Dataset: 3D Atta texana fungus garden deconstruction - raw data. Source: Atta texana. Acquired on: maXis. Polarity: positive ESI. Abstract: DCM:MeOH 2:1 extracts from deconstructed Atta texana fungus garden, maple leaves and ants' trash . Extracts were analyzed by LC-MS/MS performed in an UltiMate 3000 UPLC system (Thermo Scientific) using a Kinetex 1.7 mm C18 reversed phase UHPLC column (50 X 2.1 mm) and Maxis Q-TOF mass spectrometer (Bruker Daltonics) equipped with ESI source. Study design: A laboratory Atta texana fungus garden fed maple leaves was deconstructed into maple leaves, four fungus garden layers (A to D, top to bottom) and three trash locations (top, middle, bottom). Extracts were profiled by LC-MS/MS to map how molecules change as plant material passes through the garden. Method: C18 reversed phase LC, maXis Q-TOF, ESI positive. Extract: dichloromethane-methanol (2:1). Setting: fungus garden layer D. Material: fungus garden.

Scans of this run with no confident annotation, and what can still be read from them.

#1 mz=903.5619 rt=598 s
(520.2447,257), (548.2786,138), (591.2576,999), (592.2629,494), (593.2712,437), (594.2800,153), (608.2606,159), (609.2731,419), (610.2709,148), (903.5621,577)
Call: C55H75N4O7+; most likely C55H74N4O7 as [M+H]+. No structure assigned. Likely class: Tetrapyrroles and derivatives.
Peak assignments: 520.2447: C29H34N3O6+; 548.2786: C36H38NO4+; 591.2576: C35H35N4O5+; 594.2800: C35H38N4O5+•; 608.2606: C37H38NO7+; 609.2731: C35H37N4O6+; 903.5621: C55H75N4O7+ precursor

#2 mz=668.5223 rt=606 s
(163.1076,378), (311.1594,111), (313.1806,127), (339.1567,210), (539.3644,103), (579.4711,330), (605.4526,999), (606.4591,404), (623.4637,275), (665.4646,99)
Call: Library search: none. No confident formula. Neutral losses: C2H7N to 623.4637. Small ions: 163.1076 C6H15N2O3+.

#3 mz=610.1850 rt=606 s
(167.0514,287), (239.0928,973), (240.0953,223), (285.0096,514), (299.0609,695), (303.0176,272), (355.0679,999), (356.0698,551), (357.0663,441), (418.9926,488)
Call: Likely siloxane background ion.

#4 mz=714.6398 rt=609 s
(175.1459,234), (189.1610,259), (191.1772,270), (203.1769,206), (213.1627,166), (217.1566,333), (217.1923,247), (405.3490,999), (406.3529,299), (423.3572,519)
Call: Ion formula C46H84NO4+; adduct and structure open. A better scan would help confirm this. Some main peaks are unassigned, so the spectrum may be mixed.

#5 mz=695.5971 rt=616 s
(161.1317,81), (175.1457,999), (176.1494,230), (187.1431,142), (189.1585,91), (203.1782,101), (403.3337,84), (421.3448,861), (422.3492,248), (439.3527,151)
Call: Ion formula probably C46H79O4+. A better scan would help confirm this. Some main peaks are unassigned, so the spectrum may be mixed.

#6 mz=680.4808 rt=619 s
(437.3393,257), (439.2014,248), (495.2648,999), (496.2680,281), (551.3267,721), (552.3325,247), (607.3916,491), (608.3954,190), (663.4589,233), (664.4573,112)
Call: Likely Tris(2,4-di-tert-butylphenyl)phosphate, CC(C)(C)c1ccc(OP(=O)(Oc2ccc(C(C)(C)C)cc2C(C)(C)C)Oc2ccc(C(C)(C)C)cc2C(C)(C)C)c(C(C)(C)C)c1 (C42H63O4P, [M+NH4]+). Likely class: Organic phosphoric acids and derivatives.
Ranked candidates for C42H63O4P [M+NH4]+: Tris(2,4-di-tert-butylphenyl)phosphate, CC(C)(C)c1ccc(OP(=O)(Oc2ccc(C(C)(C)C)cc2C(C)(C)C)Oc2ccc(C(C)(C)C)cc2C(C)(C)C)c(C(C)(C)C)c1 0.78; something else 0.22
Peak assignments: 439.2014: C26H32O4P+; 495.2648: C30H40O4P+; 551.3267: C34H48O4P+; 607.3916: C38H56O4P+

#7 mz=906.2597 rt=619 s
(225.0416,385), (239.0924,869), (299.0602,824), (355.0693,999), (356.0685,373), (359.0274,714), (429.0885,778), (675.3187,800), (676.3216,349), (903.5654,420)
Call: Likely siloxane background ion.

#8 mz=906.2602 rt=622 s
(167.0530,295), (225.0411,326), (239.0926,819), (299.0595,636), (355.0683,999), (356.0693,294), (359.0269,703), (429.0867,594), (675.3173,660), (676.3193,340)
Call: Likely siloxane background ion.

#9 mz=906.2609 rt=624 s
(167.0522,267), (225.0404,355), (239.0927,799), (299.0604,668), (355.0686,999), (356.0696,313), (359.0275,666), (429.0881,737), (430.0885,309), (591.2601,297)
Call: Likely siloxane background ion.

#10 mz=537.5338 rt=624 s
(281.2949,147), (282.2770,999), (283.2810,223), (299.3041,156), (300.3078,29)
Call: Ion formula C34H69N2O2+; adduct and structure open. A better scan would help confirm this.

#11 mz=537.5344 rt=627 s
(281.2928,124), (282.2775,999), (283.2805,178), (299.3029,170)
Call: Tentatively N-[2-(hexadecanoylamino)ethyl]hexadecanamide, CCCCCCCCCCCCCCCC(=O)NCCNC(=O)CCCCCCCCCCCCCCC or a related isomer (C34H68N2O2, [M+H]+). Likely class: Fatty Acyls. A better scan would help confirm this.
Ranked candidates for C34H68N2O2 [M+H]+: N-[2-(hexadecanoylamino)ethyl]hexadecanamide, CCCCCCCCCCCCCCCC(=O)NCCNC(=O)CCCCCCCCCCCCCCC 0.68; 2-hexyl-N-[2-(2-hexyldecanoylamino)ethyl]decanamide, CCCCCCCCC(CCCCCC)C(=O)NCCNC(=O)C(CCCCCC)CCCCCCCC 0.04; something else 0.28
Peak assignments: 282.2775: C18H36NO+

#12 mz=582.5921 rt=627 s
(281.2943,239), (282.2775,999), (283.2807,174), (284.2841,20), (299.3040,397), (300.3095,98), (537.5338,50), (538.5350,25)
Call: [M+NH4]+ of C36H72N2O2; probably N-[2-(hexadecanoylamino)ethyl]octadecanamide, CCCCCCCCCCCCCCCCCC(=O)NCCNC(=O)CCCCCCCCCCCCCCC or a near isomer.
Ranked candidates for C36H72N2O2 [M+NH4]+: N-[2-(hexadecanoylamino)ethyl]octadecanamide, CCCCCCCCCCCCCCCCCC(=O)NCCNC(=O)CCCCCCCCCCCCCCC 0.71; something else 0.29
Peak assignments: 281.2943: C18H37N2+; 282.2775: C18H36NO+; 299.3040: C18H39N2O+; 537.5338: C34H69N2O2+

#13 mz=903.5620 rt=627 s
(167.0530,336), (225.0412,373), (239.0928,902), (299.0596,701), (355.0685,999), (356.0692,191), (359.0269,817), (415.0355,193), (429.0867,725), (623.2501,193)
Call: Likely siloxane background ion.

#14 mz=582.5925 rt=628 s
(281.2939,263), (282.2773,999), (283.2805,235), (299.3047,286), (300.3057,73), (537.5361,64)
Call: Ion formula probably C36H76N3O2+.

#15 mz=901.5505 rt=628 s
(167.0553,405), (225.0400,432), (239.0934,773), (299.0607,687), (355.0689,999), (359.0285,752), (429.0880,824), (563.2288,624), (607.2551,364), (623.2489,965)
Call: Likely siloxane background ion.
